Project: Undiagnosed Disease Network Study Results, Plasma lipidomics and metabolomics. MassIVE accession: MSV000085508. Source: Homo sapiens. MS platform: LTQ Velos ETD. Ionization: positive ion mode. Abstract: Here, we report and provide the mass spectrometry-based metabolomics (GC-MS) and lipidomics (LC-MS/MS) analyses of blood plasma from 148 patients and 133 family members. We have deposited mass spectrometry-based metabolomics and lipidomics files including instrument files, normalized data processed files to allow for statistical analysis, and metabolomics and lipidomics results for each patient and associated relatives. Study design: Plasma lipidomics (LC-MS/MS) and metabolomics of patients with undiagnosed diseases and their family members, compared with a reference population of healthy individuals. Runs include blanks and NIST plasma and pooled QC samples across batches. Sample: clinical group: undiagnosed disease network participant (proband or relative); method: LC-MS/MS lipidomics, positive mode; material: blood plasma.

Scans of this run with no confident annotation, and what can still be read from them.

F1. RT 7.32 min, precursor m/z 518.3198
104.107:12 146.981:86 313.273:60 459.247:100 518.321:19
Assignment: A weak lead: LPC 16:0, C24H50NO7P, [M+Na]+.
Peak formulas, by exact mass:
  104.107 = C5H14NO+
  146.981 = C2H5NaO4P+
  313.273 = C19H37O3+
  459.247 = C21H41NaO7P+ (loss of C3H9N)
  518.321 = C24H50NNaO7P+ (precursor)

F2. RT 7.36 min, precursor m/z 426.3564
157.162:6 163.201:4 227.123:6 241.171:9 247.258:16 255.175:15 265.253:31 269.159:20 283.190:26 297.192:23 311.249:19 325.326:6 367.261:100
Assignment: Tentative composition C25H48NO4+.

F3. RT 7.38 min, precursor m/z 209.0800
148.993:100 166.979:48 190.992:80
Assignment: Tentative composition C11H13O4+. A better scan would help confirm this. Much of the strong signal is not assigned to this ion.

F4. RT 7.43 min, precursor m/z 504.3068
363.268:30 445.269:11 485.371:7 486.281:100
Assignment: Ion formula C25H47NO7P+; adduct and structure open. A better scan would help confirm this. Much of the strong signal is not assigned to this ion.

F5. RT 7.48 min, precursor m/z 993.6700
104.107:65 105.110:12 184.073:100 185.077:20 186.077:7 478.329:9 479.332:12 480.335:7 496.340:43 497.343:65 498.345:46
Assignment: Tentative composition C48H101N2O14P2+. What was isolated is the M+2 isotope of that ion.

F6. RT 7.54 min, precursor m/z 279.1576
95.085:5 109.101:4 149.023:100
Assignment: Tentatively Dibutyl phthalate, CCCCOC(=O)c1ccccc1C(=O)OCCCC or a related isomer (C16H22O4, [M+H]+). Class: Benzene and substituted derivatives.
Peak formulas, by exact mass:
  95.085 = C7H11+
  109.101 = C8H13+
  149.023 = C8H5O3+
Chance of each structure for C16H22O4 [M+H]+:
  Dibutyl phthalate, CCCCOC(=O)c1ccccc1C(=O)OCCCC 52%
  Diisobutyl phthalate, CC(C)COC(=O)c1ccccc1C(=O)OCC(C)C 7%
  MEHP, CCCCC(CC)COC(=O)c1ccccc1C(=O)O 5%
  none of these 36%

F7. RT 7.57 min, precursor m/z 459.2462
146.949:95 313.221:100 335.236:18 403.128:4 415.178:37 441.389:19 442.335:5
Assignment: Tentative composition C21H41NaO7P+. A better scan would help confirm this.

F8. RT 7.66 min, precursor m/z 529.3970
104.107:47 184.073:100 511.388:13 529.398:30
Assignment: Neutral losses: H2O to 511.388. Candidate ion formulas, none certain: C32H53N2O4+ (89% of fragment height). If right, neutral C32H52N2O4, [M+H]+. If C32H53N2O4+: assigned ions: 511.388 C32H51N2O3+, 104.107 C5H14NO+.

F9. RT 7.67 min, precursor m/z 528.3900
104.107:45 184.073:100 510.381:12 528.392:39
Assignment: Neutral losses: H2O to 510.381. Low-mass fragments fit 104.107 C5H14NO+. Commonly read as 104.107 (choline), though other structures fit. Candidate ion formulas, none certain: C28H55N3O4P+ (94% of fragment height).

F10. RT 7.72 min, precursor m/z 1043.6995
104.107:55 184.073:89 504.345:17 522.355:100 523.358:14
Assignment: Ion formula C52H105N2O14P2+; adduct and structure open. Class: Glycerophospholipids.
Peak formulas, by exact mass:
  104.107 = C5H14NO+
  184.073 = C5H15NO4P+

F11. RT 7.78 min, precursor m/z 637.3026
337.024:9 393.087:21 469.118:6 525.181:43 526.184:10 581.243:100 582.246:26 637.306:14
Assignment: Tentative composition C33H51O8P2+.
Peak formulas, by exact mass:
  337.024 = C11H15O8P2+
  393.087 = C15H23O8P2+
  469.118 = C21H27O8P2+
  525.181 = C25H35O8P2+
  581.243 = C29H43O8P2+ (loss of C4H8)
  637.306 = C33H51O8P2+ (precursor)
Chance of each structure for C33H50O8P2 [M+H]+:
  CC(C)(C)c1ccc(OP2(=O)OCC3(CO2)COP(=O)(Oc2ccc(C(C)(C)C)cc2C(C)(C)C)OC3)c(C(C)(C)C)c1 47%
  none of these 53%

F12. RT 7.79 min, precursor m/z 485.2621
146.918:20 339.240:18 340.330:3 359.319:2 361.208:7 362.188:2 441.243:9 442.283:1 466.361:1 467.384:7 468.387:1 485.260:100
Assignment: Ion formula C23H43NaO7P+; adduct and structure open. A better scan would help confirm this.

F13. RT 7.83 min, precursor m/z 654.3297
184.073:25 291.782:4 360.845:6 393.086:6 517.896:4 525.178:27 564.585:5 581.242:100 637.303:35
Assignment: Tentative composition C33H54NO8P2+.
Peak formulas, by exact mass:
  184.073 = C5H15NO4P+
  393.086 = C15H23O8P2+
  525.178 = C25H35O8P2+
  581.242 = C29H43O8P2+ (loss of C4H11N)
  637.303 = C33H51O8P2+ (loss of NH3)

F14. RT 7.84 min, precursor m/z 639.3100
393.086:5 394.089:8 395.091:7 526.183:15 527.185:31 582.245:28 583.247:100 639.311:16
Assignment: Neutral losses: C4H8 to 583.247. Candidate ion formulas, none certain: C31H47N2O12+ (67% of fragment height).

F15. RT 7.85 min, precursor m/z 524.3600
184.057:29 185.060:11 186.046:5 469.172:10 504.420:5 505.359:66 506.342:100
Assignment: Tentative composition C26H53NO7P+. What was isolated is the M+2 isotope of that ion.

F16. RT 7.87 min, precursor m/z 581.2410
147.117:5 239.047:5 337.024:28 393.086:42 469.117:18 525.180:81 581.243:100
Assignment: Neutral losses: C4H8 to 525.180. Low-mass fragments fit 147.117 C11H15+. Candidate ion formulas, none certain: C29H43O8P2+ (100% of fragment height).

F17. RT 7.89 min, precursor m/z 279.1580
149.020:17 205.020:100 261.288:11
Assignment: Tentative composition C16H23O4+. Much of the strong signal is not assigned to this ion.

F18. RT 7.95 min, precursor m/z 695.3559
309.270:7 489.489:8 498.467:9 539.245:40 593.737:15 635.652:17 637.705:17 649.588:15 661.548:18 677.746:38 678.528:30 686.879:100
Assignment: Tentative composition C35H57N2O8P2+. Another ion of the same compound would help confirm this. Much of the strong signal is not assigned to this ion.

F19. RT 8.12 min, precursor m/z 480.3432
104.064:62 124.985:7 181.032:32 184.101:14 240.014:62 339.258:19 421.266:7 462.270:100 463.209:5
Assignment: Ion formula C24H51NO6P+; adduct and structure open. A better scan would help confirm this.

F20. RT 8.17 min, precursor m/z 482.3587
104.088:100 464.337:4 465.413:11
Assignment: Ion formula C24H53NO6P+; adduct and structure open. A better scan would help confirm this. Much of the strong signal is not assigned to this ion.

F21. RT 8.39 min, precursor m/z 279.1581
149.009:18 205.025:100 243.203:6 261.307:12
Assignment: Ion formula C16H23O4+; adduct and structure open. A better scan would help confirm this. Much of the strong signal is not assigned to this ion.

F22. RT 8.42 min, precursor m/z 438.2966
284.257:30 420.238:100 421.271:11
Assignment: Ion formula C21H45NO6P+; adduct and structure open. A better scan would help confirm this. Much of the strong signal is not assigned to this ion.

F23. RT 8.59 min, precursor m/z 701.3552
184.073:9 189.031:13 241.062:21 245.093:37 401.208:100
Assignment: Tentative composition C35H59O10P2+.
Peak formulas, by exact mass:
  189.031 = C7H10O4P+
  241.062 = C11H14O4P+
  245.093 = C11H18O4P+
  401.208 = C20H34O6P+

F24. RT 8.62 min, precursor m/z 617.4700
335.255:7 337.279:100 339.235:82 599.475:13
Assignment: Tentative composition C36H66NaO6+. A better scan would help confirm this.

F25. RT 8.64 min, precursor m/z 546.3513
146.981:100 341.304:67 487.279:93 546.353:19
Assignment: Probably LPC 18:0, C26H54NO7P, as [M+Na]+.
Peak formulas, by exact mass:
  146.981 = C2H5NaO4P+
  341.304 = C21H41O3+
  487.279 = C23H45NaO7P+ (loss of C3H9N)
  546.353 = C26H54NNaO7P+ (precursor)
